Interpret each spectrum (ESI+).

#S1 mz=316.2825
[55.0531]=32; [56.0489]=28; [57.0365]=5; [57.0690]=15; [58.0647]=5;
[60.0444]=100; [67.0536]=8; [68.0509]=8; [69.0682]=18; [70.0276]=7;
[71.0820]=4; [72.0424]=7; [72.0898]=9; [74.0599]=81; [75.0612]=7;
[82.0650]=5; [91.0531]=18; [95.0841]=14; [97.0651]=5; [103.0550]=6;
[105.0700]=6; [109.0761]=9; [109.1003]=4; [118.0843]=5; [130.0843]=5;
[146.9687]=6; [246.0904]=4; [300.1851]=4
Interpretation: Likely formula C18H37NO3 ([M+H]+, ion C18H38NO3+). Confidence 0.71. Elutes at 2.9 min.
Annotated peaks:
  55.0531: C4H7+
  56.0489: C3H6N+
  57.0690: C4H9+
  58.0647: C3H8N+
  60.0444: C2H6NO+
  67.0536: C5H7+
  68.0509: C4H6N+
  70.0276: C3H4NO+
  74.0599: C3H8NO+
  82.0650: C5H8N+
  91.0531: C7H7+
  95.0841: C7H11+
  97.0651: C6H9O+
  103.0550: C8H7+
  105.0700: C8H9+
  109.1003: C8H13+

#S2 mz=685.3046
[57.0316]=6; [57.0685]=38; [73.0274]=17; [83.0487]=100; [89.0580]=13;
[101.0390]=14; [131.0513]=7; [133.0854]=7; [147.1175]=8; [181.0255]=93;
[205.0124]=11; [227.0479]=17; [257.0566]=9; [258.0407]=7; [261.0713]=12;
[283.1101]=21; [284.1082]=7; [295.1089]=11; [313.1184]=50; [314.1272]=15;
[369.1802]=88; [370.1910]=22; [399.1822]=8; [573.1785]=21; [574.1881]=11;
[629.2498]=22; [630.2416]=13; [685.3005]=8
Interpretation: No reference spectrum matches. No formula scored well. Small ions: 147.1175 C11H15+, 101.0390 C8H5+, 73.0274 C3H5O2+, 57.0685 C4H9+. Elutes at 4.2 min.

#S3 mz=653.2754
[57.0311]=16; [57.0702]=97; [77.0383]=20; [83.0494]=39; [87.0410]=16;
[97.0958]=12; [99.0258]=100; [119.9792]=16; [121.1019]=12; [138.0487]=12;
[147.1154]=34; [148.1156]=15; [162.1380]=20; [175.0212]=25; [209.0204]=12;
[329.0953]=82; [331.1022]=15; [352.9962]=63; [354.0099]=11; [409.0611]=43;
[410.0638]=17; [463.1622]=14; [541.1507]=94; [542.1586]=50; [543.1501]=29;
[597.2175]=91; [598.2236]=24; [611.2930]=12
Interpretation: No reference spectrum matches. No formula scored well. Mass differences fit C4H8 to 597.2175. Small ions: 121.1019 C9H13+, 57.0702 C4H9+. Elutes at 4.4 min.

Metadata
Organism listed for the study: Marine sponges, algae and tunicates
Study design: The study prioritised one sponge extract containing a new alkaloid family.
Extract: n-BuOH partition of EtOH extract
Material: marine sponge n-BuOH extract
Method: UPLC-QTOF MS/MS, Agilent 6545
Project: Marine Specimens Lab
Accession: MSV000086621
